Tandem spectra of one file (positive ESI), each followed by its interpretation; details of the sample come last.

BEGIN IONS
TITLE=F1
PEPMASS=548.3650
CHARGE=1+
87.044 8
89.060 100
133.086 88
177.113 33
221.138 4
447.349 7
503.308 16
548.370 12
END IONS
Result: By mass alone: 133.086 C6H13O3+, 89.060 C4H9O2+, 87.044 C4H7O2+. Often a marker: 133.086 (polyethylene glycol unit), 89.060 (polyethylene glycol unit); isomers are possible. Observed at 256 s.

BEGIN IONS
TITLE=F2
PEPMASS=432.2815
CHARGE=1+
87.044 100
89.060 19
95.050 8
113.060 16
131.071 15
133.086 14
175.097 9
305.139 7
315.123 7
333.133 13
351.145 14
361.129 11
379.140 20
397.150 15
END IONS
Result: By mass alone: 133.086 C6H13O3+, 131.071 C6H11O3+, 113.060 C6H9O2+, 95.050 C6H7O+, 89.060 C4H9O2+, 87.044 C4H7O2+. Often a marker: 89.060 (polyethylene glycol unit); isomers are possible. Observed at 272 s.

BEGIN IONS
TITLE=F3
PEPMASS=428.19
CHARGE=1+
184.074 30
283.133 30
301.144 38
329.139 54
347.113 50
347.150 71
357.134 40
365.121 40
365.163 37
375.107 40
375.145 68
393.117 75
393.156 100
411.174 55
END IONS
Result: Unknown. Observed at 263 s.

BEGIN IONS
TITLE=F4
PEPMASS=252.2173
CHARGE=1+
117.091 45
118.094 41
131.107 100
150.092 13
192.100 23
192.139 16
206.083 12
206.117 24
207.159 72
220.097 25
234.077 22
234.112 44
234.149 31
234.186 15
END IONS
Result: Not annotated. Observed at 273 s.

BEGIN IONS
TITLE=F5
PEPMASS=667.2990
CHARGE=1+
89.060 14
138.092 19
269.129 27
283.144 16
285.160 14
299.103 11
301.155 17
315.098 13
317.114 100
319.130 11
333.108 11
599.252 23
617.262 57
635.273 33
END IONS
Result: By mass alone: 138.092 C8H12NO+, 89.060 C4H9O2+. Observed at 282 s.

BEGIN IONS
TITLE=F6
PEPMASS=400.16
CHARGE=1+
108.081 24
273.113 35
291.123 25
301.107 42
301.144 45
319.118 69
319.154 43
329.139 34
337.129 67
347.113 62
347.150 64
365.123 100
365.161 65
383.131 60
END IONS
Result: By mass alone: 108.081 C7H10N+. Observed at 259 s.

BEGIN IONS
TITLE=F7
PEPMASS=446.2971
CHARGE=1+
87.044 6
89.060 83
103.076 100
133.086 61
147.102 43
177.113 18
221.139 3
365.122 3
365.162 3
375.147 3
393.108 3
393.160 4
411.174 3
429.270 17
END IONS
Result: By mass alone: 147.102 C7H15O3+, 133.086 C6H13O3+, 103.076 C5H11O2+, 89.060 C4H9O2+, 87.044 C4H7O2+. Often a marker: 133.086 (polyethylene glycol unit), 89.060 (polyethylene glycol unit); isomers are possible. Observed at 267 s.

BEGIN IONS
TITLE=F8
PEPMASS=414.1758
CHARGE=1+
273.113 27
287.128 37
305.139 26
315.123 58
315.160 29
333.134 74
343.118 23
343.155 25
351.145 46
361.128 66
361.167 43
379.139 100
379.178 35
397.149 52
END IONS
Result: No confident match or formula. Observed at 281 s.

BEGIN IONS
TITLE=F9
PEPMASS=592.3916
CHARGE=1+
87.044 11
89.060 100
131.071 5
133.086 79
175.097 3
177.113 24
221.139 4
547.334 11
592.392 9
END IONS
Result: By mass alone: 133.086 C6H13O3+, 89.060 C4H9O2+, 87.044 C4H7O2+. Often a marker: 133.086 (polyethylene glycol unit), 89.060 (polyethylene glycol unit); isomers are possible. Observed at 265 s.

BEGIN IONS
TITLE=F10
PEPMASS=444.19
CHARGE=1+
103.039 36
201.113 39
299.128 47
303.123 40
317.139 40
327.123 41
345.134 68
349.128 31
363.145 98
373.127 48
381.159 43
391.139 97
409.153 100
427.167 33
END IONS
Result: By mass alone: 103.039 C4H7O3+. Observed at 258 s.

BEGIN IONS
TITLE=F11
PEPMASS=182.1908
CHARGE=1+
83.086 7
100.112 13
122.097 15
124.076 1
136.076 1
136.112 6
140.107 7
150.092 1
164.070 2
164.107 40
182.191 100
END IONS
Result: By mass alone: 100.112 C6H14N+, 83.086 C6H11+. Observed at 282 s.

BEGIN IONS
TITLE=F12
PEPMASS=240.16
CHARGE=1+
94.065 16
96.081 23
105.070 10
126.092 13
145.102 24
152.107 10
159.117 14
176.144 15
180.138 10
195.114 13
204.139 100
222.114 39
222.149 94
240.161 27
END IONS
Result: By mass alone: 152.107 C9H14NO+, 126.092 C7H12NO+, 105.070 C8H9+, 96.081 C6H10N+, 94.065 C6H8N+. Observed at 257 s.

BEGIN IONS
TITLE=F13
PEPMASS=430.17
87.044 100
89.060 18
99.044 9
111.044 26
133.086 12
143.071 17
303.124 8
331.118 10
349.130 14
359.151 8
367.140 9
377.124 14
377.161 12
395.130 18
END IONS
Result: By mass alone: 143.071 C7H11O3+, 133.086 C6H13O3+, 111.044 C6H7O2+, 99.044 C5H7O2+, 89.060 C4H9O2+, 87.044 C4H7O2+. Often a marker: 89.060 (polyethylene glycol unit); isomers are possible. Observed at 273 s.

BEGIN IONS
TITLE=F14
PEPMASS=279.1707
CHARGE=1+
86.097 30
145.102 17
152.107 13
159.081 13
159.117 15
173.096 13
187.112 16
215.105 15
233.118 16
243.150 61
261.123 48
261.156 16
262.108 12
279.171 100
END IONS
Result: By mass alone: 173.096 C12H13O+, 159.117 C12H15+, 152.107 C9H14NO+, 145.102 C11H13+, 86.097 C5H12N+. Often a marker: 86.097 (leucine or isoleucine immonium); isomers are possible. Observed at 258 s.

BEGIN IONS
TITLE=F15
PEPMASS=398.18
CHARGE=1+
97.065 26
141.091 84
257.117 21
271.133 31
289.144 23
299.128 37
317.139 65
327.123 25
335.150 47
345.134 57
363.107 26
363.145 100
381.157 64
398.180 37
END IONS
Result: By mass alone: 141.091 C8H13O2+, 97.065 C6H9O+. Observed at 270 s.

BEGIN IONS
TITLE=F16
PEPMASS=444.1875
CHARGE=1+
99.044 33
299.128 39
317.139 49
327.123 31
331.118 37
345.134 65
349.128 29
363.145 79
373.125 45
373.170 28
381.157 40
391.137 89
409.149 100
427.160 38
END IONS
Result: By mass alone: 99.044 C5H7O2+. Observed at 281 s.

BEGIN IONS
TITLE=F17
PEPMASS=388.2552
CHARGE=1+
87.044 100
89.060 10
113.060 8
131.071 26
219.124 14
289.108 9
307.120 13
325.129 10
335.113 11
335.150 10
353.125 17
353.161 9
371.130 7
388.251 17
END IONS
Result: By mass alone: 131.071 C6H11O3+, 113.060 C6H9O2+, 89.060 C4H9O2+, 87.044 C4H7O2+. Observed at 258 s.

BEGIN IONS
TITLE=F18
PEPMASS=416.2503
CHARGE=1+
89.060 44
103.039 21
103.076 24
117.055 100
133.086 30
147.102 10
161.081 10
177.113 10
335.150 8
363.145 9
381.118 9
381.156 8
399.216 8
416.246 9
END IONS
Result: By mass alone: 161.081 C7H13O4+, 147.102 C7H15O3+, 133.086 C6H13O3+, 117.055 C5H9O3+, 103.076 C5H11O2+, 103.039 C4H7O3+, 89.060 C4H9O2+. Often a marker: 133.086 (polyethylene glycol unit), 89.060 (polyethylene glycol unit); isomers are possible. Observed at 260 s.

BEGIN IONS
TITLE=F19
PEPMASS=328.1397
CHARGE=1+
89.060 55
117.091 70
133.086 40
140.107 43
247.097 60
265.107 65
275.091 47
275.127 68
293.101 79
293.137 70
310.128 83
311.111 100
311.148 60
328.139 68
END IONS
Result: By mass alone: 140.107 C8H14NO+, 133.086 C6H13O3+, 117.091 C6H13O2+, 89.060 C4H9O2+. Often a marker: 133.086 (polyethylene glycol unit), 89.060 (polyethylene glycol unit); isomers are possible. Observed at 253 s.

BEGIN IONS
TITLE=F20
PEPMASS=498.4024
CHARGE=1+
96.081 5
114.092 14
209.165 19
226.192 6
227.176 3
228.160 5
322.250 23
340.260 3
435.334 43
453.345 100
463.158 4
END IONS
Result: By mass alone: 114.092 C6H12NO+, 96.081 C6H10N+. Observed at 263 s.

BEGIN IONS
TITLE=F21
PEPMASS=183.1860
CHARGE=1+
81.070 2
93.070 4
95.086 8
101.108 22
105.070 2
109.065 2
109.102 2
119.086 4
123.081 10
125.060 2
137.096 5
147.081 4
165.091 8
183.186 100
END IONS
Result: By mass alone: 109.102 C8H13+, 101.108 C5H13N2+, 95.086 C7H11+, 81.070 C6H9+. Observed at 260 s.

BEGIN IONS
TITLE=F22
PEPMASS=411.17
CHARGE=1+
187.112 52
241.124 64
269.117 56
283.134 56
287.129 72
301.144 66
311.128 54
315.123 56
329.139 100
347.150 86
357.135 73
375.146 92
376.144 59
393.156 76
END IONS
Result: Likely calcium adduct ion: CaC16H34NO6Cl+. Estimated probability 0.68. Observed at 281 s.

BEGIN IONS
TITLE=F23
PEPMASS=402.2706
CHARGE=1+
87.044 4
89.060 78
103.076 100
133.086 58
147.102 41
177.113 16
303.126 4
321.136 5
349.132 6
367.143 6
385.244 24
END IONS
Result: By mass alone: 147.102 C7H15O3+, 133.086 C6H13O3+, 103.076 C5H11O2+, 89.060 C4H9O2+. Often a marker: 133.086 (polyethylene glycol unit), 89.060 (polyethylene glycol unit); isomers are possible. Observed at 253 s.

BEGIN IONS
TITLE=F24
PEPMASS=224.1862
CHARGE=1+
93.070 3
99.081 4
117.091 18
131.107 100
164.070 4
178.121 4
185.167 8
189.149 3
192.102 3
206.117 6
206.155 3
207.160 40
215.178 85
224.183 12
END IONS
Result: No confident match or formula. Observed at 278 s.

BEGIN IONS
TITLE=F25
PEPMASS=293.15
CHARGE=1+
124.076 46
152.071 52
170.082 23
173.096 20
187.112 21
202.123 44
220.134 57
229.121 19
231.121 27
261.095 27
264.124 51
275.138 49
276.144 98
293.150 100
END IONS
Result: By mass alone: 170.082 C8H12NO3+, 152.071 C8H10NO2+, 124.076 C7H10NO+. Observed at 255 s.

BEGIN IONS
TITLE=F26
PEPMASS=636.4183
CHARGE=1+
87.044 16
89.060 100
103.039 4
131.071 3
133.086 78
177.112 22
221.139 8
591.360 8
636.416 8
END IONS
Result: By mass alone: 133.086 C6H13O3+, 89.060 C4H9O2+, 87.044 C4H7O2+. Often a marker: 133.086 (polyethylene glycol unit), 89.060 (polyethylene glycol unit); isomers are possible. Observed at 276 s.

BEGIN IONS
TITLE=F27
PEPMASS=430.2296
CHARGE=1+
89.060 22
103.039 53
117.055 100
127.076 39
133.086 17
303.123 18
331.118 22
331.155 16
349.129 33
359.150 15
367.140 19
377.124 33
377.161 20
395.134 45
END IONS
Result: By mass alone: 133.086 C6H13O3+, 127.076 C7H11O2+, 117.055 C5H9O3+, 103.039 C4H7O3+, 89.060 C4H9O2+. Often a marker: 133.086 (polyethylene glycol unit), 89.060 (polyethylene glycol unit); isomers are possible. Observed at 268 s.

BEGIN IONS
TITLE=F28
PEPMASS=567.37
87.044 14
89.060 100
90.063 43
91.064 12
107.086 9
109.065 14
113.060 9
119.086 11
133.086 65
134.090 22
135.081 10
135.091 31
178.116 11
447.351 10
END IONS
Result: By mass alone: 135.081 C9H11O+, 133.086 C6H13O3+, 119.086 C9H11+, 113.060 C6H9O2+, 109.065 C7H9O+, 107.086 C8H11+, 89.060 C4H9O2+, 87.044 C4H7O2+. Often a marker: 133.086 (polyethylene glycol unit), 89.060 (polyethylene glycol unit); isomers are possible. Observed at 267 s.

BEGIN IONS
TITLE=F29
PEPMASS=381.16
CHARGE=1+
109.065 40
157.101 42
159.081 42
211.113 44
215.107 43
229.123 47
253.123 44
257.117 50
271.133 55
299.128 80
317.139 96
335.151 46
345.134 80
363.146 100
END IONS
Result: Likely calcium adduct ion: CaC13H31N3O5S+. Estimated probability 0.74. Observed at 274 s.

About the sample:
Source given for the study: environmental samples
Mass spectrometer: Q Exactive
Preparation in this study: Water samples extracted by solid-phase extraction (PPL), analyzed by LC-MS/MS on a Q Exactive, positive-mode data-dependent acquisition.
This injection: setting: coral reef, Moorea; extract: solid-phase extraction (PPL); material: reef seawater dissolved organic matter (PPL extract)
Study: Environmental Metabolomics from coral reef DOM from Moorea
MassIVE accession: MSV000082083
